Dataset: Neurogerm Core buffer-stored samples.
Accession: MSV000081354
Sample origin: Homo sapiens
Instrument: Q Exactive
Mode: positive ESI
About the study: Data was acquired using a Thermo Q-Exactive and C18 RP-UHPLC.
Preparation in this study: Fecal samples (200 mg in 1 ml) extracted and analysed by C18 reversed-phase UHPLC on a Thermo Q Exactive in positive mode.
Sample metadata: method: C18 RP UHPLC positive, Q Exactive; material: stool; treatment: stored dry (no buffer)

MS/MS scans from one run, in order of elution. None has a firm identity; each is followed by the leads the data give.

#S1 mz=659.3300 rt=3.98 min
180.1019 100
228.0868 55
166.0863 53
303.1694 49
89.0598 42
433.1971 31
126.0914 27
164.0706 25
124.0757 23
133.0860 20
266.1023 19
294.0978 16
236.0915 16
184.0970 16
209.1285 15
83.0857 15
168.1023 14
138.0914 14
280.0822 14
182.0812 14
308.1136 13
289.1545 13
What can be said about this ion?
Low-mass fragments fit 89.0598 C4H9O2+, 83.0857 C6H11+. Often a marker: 89.0598 (polyethylene glycol unit); isomers are possible. No formula scored well. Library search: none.

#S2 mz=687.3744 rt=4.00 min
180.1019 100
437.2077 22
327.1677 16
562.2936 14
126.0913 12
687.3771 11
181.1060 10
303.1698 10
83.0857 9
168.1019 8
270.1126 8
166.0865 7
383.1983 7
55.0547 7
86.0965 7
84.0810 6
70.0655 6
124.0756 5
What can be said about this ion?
Low-mass fragments fit 86.0965 C5H12N+, 84.0810 C5H10N+, 83.0857 C6H11+, 70.0655 C4H8N+, 55.0547 C4H7+. No formula scored well. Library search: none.

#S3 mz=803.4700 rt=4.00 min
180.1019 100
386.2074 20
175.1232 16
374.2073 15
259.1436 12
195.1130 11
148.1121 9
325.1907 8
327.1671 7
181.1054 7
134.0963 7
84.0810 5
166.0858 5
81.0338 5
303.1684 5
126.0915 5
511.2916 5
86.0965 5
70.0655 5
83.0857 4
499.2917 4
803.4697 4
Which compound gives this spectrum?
Low-mass fragments fit 148.1121 C10H14N+, 134.0963 C9H12N+, 84.0810 C5H10N+, 81.0338 C5H5O+. No formula scored well. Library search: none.

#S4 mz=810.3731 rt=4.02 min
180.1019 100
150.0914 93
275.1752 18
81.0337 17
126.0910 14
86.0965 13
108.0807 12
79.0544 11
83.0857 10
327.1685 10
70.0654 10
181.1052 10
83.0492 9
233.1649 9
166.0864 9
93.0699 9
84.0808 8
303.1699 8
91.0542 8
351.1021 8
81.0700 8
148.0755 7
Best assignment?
Low-mass fragments fit 108.0807 C7H10N+, 93.0699 C7H9+, 91.0542 C7H7+, 86.0965 C5H12N+, 84.0808 C5H10N+, 83.0857 C6H11+, 81.0700 C6H9+, 81.0337 C5H5O+, 79.0544 C6H7+, 70.0654 C4H8N+. No formula scored well. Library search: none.

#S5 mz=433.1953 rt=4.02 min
180.1018 100 C10H14NO2+
266.1020 55 C13H16NO5+
166.0864 51 C9H12NO2+
294.0966 34 C14H16NO6+
118.0863 28 C5H12NO2+
168.1017 24 C9H14NO2+
326.1236 24 C15H20NO7+
303.1695 22 C17H23N2O3+
126.0913 22 C7H12NO+
308.1104 18
124.0757 18 C7H10NO+
204.1049 18
83.0856 15 C6H11+
95.0855 14 C7H11+
290.1018 14 C15H16NO5+
248.0917 14 C13H14NO4+
206.0814 13 C11H12NO3+
101.0234 12 C4H5O3+
220.0967 12 C12H14NO3+
84.0809 12 C5H10N+
55.0547 11 C4H7+
138.0910 11 C8H12NO+
Identity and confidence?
Ion C22H29N2O7+, likely [M+H]+ of C22H28N2O7; structure open.

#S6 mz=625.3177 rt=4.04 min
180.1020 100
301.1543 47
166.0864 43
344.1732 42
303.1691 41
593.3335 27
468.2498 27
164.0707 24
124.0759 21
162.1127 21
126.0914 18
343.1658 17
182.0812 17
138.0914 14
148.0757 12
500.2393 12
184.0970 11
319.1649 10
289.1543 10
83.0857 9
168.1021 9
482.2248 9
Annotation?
Low-mass fragments fit 162.1127 C7H16NO3+, 124.0759 C7H10NO+, 83.0857 C6H11+. No formula scored well. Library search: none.

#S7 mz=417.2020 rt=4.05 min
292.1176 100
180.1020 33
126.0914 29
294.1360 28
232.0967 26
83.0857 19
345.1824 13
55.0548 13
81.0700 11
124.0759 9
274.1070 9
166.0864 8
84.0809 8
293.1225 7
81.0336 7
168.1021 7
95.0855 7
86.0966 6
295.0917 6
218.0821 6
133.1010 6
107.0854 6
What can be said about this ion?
Low-mass fragments fit 133.1010 C10H13+, 124.0759 C7H10NO+, 107.0854 C8H11+, 95.0855 C7H11+, 86.0966 C5H12N+, 84.0809 C5H10N+, 83.0857 C6H11+, 81.0700 C6H9+, 55.0548 C4H7+. Tentative formulas, best first: C22H29N2O6+ (score 0.25, explains 96%). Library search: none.

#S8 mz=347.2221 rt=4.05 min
180.1019 100
254.2027 88 C19H26+•
253.1950 84 C19H25+ (C2H6O4 lost)
329.2112 81 C21H29O3+ (H2O lost)
81.0337 41 C5H5O+
271.2055 39 C19H27O+ (C2H4O3 lost)
347.2238 36 precursor
283.2057 20 C20H27O+ (CH2O2 + H2O lost)
211.1483 20 C16H19+
159.1169 18 C12H15+
107.0857 18 C8H11+
255.2083 17
145.1012 16 C11H13+
168.0656 14
275.1995 14 C18H27O2+ (C3H4O2 lost)
95.0855 13 C7H11+
265.1950 12 C20H25+ (CH6O4 lost)
121.1012 12 C9H13+
147.1169 12 C11H15+
160.1248 11 C12H16+•
133.1011 11 C10H13+
81.0700 11 C6H9+
Best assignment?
The ion is C21H31O4+. Class: Steroids and steroid derivatives.

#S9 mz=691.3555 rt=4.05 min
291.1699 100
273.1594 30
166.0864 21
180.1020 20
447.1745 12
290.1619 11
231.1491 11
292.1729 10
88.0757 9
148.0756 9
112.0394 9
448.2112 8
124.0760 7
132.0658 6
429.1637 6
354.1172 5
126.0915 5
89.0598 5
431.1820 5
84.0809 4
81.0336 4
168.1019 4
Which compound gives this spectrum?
Low-mass fragments fit 132.0658 C5H10NO3+, 124.0760 C7H10NO+, 112.0394 C5H6NO2+, 88.0757 C4H10NO+. No formula scored well. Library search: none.

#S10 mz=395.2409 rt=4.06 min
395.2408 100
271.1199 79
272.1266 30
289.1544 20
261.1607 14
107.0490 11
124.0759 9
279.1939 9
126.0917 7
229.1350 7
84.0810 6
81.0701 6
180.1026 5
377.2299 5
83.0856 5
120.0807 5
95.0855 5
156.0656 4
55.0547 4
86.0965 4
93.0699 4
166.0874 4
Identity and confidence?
Low-mass fragments fit 126.0917 C7H12NO+, 124.0759 C7H10NO+, 120.0807 C8H10N+, 95.0855 C7H11+, 93.0699 C7H9+, 86.0965 C5H12N+, 84.0810 C5H10N+, 83.0856 C6H11+, 81.0701 C6H9+, 55.0547 C4H7+. No formula scored well. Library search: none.

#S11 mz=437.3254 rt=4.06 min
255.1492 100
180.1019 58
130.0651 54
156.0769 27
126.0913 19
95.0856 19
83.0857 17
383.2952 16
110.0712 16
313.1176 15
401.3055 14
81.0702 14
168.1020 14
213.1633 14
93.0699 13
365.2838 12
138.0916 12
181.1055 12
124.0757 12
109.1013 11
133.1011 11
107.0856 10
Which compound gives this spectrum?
Losses from the precursor: 2 H2O to 401.3055, 3 H2O to 383.2952. Low-mass fragments fit 138.0916 C8H12NO+, 133.1011 C10H13+, 130.0651 C9H8N+, 109.1013 C8H13+, 107.0856 C8H11+, 95.0856 C7H11+, 93.0699 C7H9+, 83.0857 C6H11+, 81.0702 C6H9+. Often a marker: 130.0651 (indole methylene); isomers are possible. No formula scored well. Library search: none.

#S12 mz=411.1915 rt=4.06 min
287.1389 100 C16H19N2O3+
81.0336 92 C5H5O+
305.1489 81 C16H21N2O4+
245.1283 33 C14H17N2O2+
324.9565 23
342.9677 21
107.0491 10 C7H7O+
286.1310 9
180.1019 9 C10H14NO2+
288.1449 8
244.1200 8
306.1521 8
280.9667 7
289.1539 7 C16H21N2O3+
347.9731 7
365.9837 6
286.1666 6
242.1173 6 C15H16NO2+
304.1413 5
259.1438 5 C15H19N2O2+
126.0914 5 C7H12NO+
124.0762 4 C7H10NO+
What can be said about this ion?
Ion C23H27N2O5+, likely [M+H]+ of C23H26N2O5; structure open.

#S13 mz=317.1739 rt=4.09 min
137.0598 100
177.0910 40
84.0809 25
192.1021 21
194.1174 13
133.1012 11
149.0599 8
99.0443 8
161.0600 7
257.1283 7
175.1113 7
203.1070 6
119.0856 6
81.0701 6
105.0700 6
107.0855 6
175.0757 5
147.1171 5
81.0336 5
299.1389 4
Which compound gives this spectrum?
Low-mass fragments fit 133.1012 C10H13+, 119.0856 C9H11+, 107.0855 C8H11+, 105.0700 C8H9+, 99.0443 C5H7O2+, 84.0809 C5H10N+, 81.0701 C6H9+. Often a marker: 84.0809 (lysine or pipecolate immonium); isomers are possible. No formula scored well. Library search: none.

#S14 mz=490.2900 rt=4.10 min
180.1019 100 C10H14NO2+
168.1019 12 C9H14NO2+
126.0915 10 C7H12NO+
334.1274 8 C17H20NO6+
181.1059 8
305.1856 6 C17H25N2O3+
84.0808 6 C5H10N+
83.0856 6 C6H11+
166.0863 5 C9H12NO2+
121.1009 5 C9H13+
107.0856 4 C8H11+
81.0701 4 C6H9+
55.0547 4 C4H7+
124.0760 4 C7H10NO+
Annotation?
Ion formula probably C26H40N3O6+.

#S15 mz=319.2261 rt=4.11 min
301.1539 100
219.1381 79 C14H19O2+
194.1175 51
107.0855 36 C8H11+
123.0804 35 C8H11O+
191.1430 24 C13H19O+
237.1486 23 C14H21O3+ (C6H10 lost)
95.0855 22 C7H11+
93.0699 18 C7H9+
145.1013 18 C11H13+
81.0700 18 C6H9+
135.1168 17 C10H15+
201.1269 17 C14H17O+
119.0856 16 C9H11+
121.1012 15 C9H13+
173.1324 15 C13H17+
273.1597 15
159.1169 14 C12H15+
163.1117 13 C11H15O+
133.1011 13 C10H13+
302.1585 12
189.1272 12 C13H17O+
Best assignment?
The ion is C20H31O3+.

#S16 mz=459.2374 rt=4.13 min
95.0491 100 C6H7O+
180.1019 24
334.1289 23
67.0546 8 C5H7+
168.1020 7
126.0914 7
293.1878 5
353.2109 5 C23H29O3+
83.0856 5 C6H11+
169.1010 5 C13H13+
159.1170 4 C12H15+
143.0856 4 C11H11+
119.0855 4 C9H11+
What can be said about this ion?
Ion formula probably C26H35O7+.

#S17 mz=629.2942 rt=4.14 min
327.1312 100
180.1019 93 C10H14NO2+
378.1742 86 C17H27N2NaO6+•
303.1696 81
377.1707 56
166.0863 48 C9H12NO2+
184.0969 46 C9H14NO3+
202.0838 46 C10H13NNaO2+
126.0913 42 C7H12NO+
503.2575 34
204.0630 26 C9H11NNaO3+
379.1771 25
291.1698 23 C16H23N2O3+
321.1805 22
168.1019 21 C9H14NO2+
325.1522 20
83.0857 18 C6H11+
132.0420 16 C6H7NNaO+
329.1837 14
309.1810 14
504.2614 13
467.2371 13 C24H34N3NaO5+•
What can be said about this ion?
Ion C33H42N4NaO7+, likely [M+Na]+ of C33H42N4O7; structure open. This ion alone may not settle the call.

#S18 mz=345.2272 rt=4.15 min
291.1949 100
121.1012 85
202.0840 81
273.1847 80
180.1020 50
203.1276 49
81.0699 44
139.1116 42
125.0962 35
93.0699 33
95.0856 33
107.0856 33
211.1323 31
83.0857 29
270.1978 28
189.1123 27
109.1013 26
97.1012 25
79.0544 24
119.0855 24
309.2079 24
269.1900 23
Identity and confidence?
Losses from the precursor: 2 H2O to 309.2079, 3 H2O to 291.1949. Low-mass fragments fit 121.1012 C9H13+, 119.0855 C9H11+, 109.1013 C8H13+, 107.0856 C8H11+, 97.1012 C7H13+, 95.0856 C7H11+, 93.0699 C7H9+, 83.0857 C6H11+, 81.0699 C6H9+, 79.0544 C6H7+. No formula scored well. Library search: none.

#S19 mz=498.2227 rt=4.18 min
148.0757 100 C9H10NO+
333.1443 95 C17H21N2O5+
273.1233 40 C15H17N2O3+
120.0808 17 C8H10N+
205.0861 17 C12H13O3+
180.1019 17 C10H14NO2+
166.0864 13 C9H12NO2+
480.2132 10 C26H30N3O6+ (H2O lost)
147.0441 9 C9H7O2+
255.1123 8 C15H15N2O2+
315.1338 8 C17H19N2O4+
126.0913 7 C7H12NO+
168.1024 7 C9H14NO2+
345.1446 6 C18H21N2O5+
334.1479 6
84.0809 6 C5H10N+
83.0856 5 C6H11+
89.0598 4
Annotation?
Ion formula probably C26H32N3O7+.

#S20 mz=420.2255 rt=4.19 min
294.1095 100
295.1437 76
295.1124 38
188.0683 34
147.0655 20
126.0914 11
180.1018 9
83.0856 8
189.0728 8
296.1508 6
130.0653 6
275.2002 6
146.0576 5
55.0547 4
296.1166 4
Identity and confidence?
Ion formula probably C25H30N3O3+. A better scan would help confirm this.

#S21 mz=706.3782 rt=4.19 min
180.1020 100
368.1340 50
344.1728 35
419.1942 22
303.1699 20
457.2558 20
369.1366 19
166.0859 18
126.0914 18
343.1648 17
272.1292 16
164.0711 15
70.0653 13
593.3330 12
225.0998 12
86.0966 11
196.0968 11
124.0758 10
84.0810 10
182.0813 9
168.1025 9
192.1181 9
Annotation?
Low-mass fragments fit 124.0758 C7H10NO+, 86.0966 C5H12N+, 84.0810 C5H10N+, 70.0653 C4H8N+. No formula scored well. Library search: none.

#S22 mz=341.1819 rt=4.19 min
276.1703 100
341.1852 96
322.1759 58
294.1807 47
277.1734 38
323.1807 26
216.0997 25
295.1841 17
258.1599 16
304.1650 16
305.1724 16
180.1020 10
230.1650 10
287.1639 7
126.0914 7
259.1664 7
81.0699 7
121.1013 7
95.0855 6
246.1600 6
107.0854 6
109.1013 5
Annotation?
Ion formula probably C18H26N2NaO3+. A better scan would help confirm this.
